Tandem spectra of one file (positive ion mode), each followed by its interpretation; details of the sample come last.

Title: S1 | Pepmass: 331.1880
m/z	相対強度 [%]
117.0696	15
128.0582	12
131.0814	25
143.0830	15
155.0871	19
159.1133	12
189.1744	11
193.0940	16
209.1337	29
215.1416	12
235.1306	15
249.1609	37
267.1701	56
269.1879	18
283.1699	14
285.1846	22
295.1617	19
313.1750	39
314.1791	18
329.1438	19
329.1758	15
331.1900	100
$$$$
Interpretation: Likely formula C20H26O4 ([M+H]+, ion C20H27O4+). Retention time: 2.9 min.

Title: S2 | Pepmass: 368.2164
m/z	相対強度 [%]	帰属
86.0958	13	C5H12N+
129.0657	13	C5H9N2O2+
140.0695	29	C7H10NO2+
147.1160	9	C11H15+
148.0745	29	C9H10NO+
166.0856	100	C9H12NO2+
173.1238	13
201.1210	12	C9H17N2O3+
211.0940	9
215.1401	11	C10H19N2O3+
217.1549	8	C10H21N2O3+
225.1222	12	C11H17N2O3+
253.1566	21
267.1744	14
291.1674	74	C16H23N2O3+
315.1330	8
331.1854	16
333.1985	8
348.1840	26
349.1913	10
366.1704	14
366.2068	12
$$$$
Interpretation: Likely formula C18H29N3O5 ([M+H]+, ion C18H30N3O5+). A better scan would help confirm this. (p = 0.73). Retention time: 2.9 min.

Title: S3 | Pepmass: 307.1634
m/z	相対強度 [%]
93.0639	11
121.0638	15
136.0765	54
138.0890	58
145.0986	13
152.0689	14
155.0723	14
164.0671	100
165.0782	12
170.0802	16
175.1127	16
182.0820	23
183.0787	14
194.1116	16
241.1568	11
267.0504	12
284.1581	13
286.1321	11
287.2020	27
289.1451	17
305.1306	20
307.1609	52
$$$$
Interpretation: Best ion formula, uncertain: C16H23N2O4+. A better scan would help confirm this. Retention time: 2.8 min.

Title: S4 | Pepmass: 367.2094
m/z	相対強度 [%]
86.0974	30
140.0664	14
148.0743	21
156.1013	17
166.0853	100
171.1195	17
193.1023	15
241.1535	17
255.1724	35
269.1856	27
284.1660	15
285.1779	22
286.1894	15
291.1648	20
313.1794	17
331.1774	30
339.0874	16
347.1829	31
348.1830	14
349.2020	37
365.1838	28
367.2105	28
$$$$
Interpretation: Neutral losses: H2O to 349.2020, 3 H2O to 313.1794. Fragments with one fitting formula: 86.0974 C5H12N+. Often a marker: 86.0974 (leucine or isoleucine immonium); isomers are possible. Retention time: 2.9 min.

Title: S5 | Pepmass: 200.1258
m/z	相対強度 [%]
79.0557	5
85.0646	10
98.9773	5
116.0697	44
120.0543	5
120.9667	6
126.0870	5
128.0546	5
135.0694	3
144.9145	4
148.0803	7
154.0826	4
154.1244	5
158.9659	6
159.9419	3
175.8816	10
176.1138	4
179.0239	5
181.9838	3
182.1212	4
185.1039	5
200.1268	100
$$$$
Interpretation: Ion formula C10H18NO3+; adduct and structure open. A better scan would help confirm this. Retention time: 2.8 min.

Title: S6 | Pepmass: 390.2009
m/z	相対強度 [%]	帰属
116.0713	17	C5H10NO2+
118.0900	14
119.0850	17	C9H11+
146.0252	12
155.9008	14
166.0830	29
167.0888	14
173.1312	16
209.0417	14
221.1246	14	C10H18N2NaO2+
227.0686	15	C12H12NaO3+
247.1418	15
291.1643	39	C14H24N2NaO3+
292.1658	17
293.1511	15
303.0923	19	C13H16N2NaO5+
313.1487	96	C16H22N2NaO3+
314.1451	17	C15H21N3NaO3+
345.1589	13
388.1707	41
388.2308	36
390.1967	100	C18H29N3NaO5+ (precursor)
$$$$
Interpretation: Best ion formula, uncertain: C18H29N3NaO5+. Another ion of the same compound would help confirm this. (p = 0.56). Retention time: 2.9 min.

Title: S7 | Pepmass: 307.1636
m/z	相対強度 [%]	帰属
116.0697	8	C5H10NO2+
119.0865	10	C9H11+
124.1210	8
126.0901	40	C7H12NO+
138.0922	49	C8H12NO+
152.0700	14	C8H10NO2+
164.0703	100	C9H10NO2+
165.0535	8	C9H9O3+
166.0881	10
170.0888	14
180.0989	16
181.9058	9
182.0771	23
224.1301	12
251.1644	8	C15H23O3+
256.0870	10
261.0990	28
288.1624	7
289.1538	9	C16H21N2O3+
291.1444	8
291.1681	22
307.1600	44
$$$$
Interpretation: Best ion formula, uncertain: C16H23N2O4+. (p = 0.59). Retention time: 3.0 min.

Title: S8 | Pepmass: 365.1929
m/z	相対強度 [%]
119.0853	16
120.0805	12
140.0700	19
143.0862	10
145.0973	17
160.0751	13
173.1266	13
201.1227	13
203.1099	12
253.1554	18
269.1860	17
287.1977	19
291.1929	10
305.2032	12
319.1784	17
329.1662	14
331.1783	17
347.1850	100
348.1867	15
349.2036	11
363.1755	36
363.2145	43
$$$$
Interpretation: Neutral losses: H2O to 347.1850, C2H2O3 to 291.1929. Fragments with one fitting formula: 120.0805 C8H10N+, 119.0853 C9H11+. Retention time: 2.9 min.

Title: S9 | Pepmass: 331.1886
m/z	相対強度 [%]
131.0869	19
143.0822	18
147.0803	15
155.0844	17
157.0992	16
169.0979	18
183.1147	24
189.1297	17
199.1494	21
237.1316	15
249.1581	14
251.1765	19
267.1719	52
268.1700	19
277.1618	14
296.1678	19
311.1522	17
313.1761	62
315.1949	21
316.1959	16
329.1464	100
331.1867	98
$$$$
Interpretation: Neutral losses: CH2O2 + H2O to 267.1719, C5H8O4 to 199.1494. Retention time: 2.9 min.

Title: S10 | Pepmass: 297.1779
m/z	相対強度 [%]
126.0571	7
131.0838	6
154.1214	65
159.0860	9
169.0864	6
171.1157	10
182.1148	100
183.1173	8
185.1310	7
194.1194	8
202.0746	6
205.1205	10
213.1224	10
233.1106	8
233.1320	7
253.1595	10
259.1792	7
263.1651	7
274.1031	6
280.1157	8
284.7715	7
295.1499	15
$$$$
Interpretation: Best ion formula, uncertain: C15H25N2O4+. A better scan would help confirm this. Retention time: 2.9 min.

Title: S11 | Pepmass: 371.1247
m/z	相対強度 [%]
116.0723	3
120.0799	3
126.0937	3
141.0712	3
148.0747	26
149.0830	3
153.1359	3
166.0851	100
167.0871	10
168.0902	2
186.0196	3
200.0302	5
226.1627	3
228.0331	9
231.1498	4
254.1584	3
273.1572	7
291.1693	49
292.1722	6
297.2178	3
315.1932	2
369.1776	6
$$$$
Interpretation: Neutral losses: SO3 to 291.1693. Formula candidates: C16H23N2O6S+, score 0.13. Retention time: 2.9 min.

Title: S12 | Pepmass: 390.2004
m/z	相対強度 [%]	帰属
98.0988	11
116.0661	9
125.0544	12	C2H9N2O4+
157.0782	11
166.0870	32	C9H12NO2+
169.1124	11
173.0979	11
225.1320	17
228.1346	13
248.1639	9
277.1166	9
291.1806	10
292.1826	14
293.1469	28
295.1395	9
313.1487	67	C16H22N2NaO3+
347.2008	11
349.1629	16
358.3134	11
372.1505	9
388.2310	11
390.2014	100	C18H29N3NaO5+ (precursor)
$$$$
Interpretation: Best ion formula, uncertain: C18H29N3NaO5+. Another ion of the same compound would help confirm this. (p = 0.77). Retention time: 2.9 min.

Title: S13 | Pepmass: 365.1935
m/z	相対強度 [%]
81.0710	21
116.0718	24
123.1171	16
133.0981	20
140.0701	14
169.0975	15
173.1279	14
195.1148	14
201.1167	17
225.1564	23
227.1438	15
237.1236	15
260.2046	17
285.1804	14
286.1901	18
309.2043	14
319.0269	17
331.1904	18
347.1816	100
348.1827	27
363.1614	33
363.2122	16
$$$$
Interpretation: Best ion formula, uncertain: C20H29O6+. A better scan would help confirm this. Much of the strong signal is not assigned to this ion. Retention time: 2.9 min.

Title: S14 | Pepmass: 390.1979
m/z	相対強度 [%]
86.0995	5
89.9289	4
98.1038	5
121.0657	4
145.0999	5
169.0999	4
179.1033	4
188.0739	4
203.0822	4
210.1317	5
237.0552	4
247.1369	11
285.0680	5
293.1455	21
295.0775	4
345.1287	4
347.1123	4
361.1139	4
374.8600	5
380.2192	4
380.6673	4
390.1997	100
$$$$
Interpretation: Ion formula C18H29N3NaO5+; adduct and structure open. Another ion of the same compound would help confirm this. Retention time: 2.8 min.

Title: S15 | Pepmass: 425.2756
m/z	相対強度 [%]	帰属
116.0693	7	C5H10NO2+
169.1274	9
183.1491	28	C10H19N2O+
197.1171	6	C11H17O3+
211.1395	51	C6H19N4O4+
212.1470	16
213.1241	18	C10H17N2O3+
215.1413	17	C15H19O+
260.1819	8
306.1986	6
310.2094	88	C16H28N3O3+
311.2180	9	C18H31O4+
312.1878	12	C15H26N3O4+
333.1344	8
337.1355	8
387.2465	10
403.2130	7
407.1967	8
409.1275	9
423.1922	10
423.7361	8
425.2759	100	C21H37N4O5+ (precursor)
$$$$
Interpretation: Best ion formula, uncertain: C21H37N4O5+. A better scan would help confirm this. (p = 0.69). Retention time: 2.8 min.

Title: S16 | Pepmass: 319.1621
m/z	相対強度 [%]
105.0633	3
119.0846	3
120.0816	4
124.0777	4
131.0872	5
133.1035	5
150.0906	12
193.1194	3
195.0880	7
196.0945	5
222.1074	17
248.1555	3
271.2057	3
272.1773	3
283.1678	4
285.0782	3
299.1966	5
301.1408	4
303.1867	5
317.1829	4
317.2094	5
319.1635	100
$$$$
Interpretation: Best ion formula, uncertain: C17H23N2O4+. A better scan would help confirm this. Retention time: 2.9 min.

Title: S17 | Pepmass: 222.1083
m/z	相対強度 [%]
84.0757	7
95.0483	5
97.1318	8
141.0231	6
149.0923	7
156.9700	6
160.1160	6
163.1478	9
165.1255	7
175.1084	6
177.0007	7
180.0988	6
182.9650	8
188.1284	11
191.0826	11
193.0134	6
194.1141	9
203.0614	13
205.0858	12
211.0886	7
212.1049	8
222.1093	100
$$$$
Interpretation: Best ion formula, uncertain: C10H17NNaO3+. Another ion of the same compound would help confirm this. Retention time: 2.9 min.

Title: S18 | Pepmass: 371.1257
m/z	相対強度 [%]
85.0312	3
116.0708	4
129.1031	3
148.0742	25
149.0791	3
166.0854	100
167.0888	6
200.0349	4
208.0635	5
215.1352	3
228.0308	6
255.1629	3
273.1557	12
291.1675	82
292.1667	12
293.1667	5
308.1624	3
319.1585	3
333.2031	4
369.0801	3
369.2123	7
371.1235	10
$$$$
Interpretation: Neutral losses: SO3 to 291.1675. Formula candidates: C16H23N2O6S+, score 0.12. Retention time: 3.0 min.

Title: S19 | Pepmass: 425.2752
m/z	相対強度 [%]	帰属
86.0971	15	C5H12N+
116.0698	18	C5H10NO2+
130.1093	7
144.0662	10	C6H10NO3+
169.1286	6
171.1065	8
183.1476	18	C10H19N2O+
197.1285	11	C10H17N2O2+
209.1447	8
211.1420	59	C11H19N2O2+
212.1441	9
213.1221	6	C10H17N2O3+
216.1331	6	C9H18N3O3+
221.1543	7	C14H21O2+
268.1149	6	C13H18NO5+
306.1160	7
310.2101	51	C16H28N3O3+
311.2120	12
390.1782	8
399.8753	6
417.2243	7
425.2727	100	C21H37N4O5+ (precursor)
$$$$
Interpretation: Best ion formula, uncertain: C21H37N4O5+. (p = 0.58). Retention time: 2.8 min.
Ranked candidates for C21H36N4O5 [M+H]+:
- CC(C)CC(N)C(=O)N1CCCC1C(=O)NC(C(=O)N1CCCC1C(=O)O)C(C)C (in silico) (0.11)
- something else (0.89)

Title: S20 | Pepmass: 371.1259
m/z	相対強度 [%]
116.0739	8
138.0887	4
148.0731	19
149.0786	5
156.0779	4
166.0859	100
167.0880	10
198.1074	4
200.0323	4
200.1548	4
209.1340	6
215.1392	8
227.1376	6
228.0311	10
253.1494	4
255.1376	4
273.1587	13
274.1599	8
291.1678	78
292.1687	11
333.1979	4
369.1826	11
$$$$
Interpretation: Neutral losses: SO3 to 291.1678. Formula candidates: C16H23N2O6S+, score 0.10. Retention time: 2.9 min.

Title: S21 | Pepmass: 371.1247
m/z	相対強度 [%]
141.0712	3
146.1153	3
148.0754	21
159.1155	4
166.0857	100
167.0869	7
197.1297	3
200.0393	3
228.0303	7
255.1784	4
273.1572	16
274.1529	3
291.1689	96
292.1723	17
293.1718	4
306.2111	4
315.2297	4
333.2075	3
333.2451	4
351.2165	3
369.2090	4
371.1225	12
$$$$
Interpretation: Neutral losses: SO3 to 291.1689. Formula candidates: C16H23N2O6S+, score 0.11. Retention time: 2.9 min.

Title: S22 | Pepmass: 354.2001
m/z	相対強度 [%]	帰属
95.0866	15	C7H11+
116.0703	100	C5H10NO2+
120.0816	8	C8H10N+
126.0531	47	C6H8NO2+
129.1001	8
139.0483	9	C6H7N2O2+
143.0663	7
164.0669	10	C4H10N3O4+
211.1461	55	C16H19+
239.1349	56
240.1337	8	C11H18N3O3+
279.0758	12
288.2043	9
299.1985	9	C15H27N2O4+
334.2047	17
335.1453	7
339.2145	7
341.1665	8
347.6914	7
351.1342	9
352.1799	16
352.2463	15
$$$$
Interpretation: Best ion formula, uncertain: C17H28N3O5+. A better scan would help confirm this. (p = 0.81). Retention time: 2.8 min.

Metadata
Species: Mus musculus
Mass spectrometer: maXis
Preparation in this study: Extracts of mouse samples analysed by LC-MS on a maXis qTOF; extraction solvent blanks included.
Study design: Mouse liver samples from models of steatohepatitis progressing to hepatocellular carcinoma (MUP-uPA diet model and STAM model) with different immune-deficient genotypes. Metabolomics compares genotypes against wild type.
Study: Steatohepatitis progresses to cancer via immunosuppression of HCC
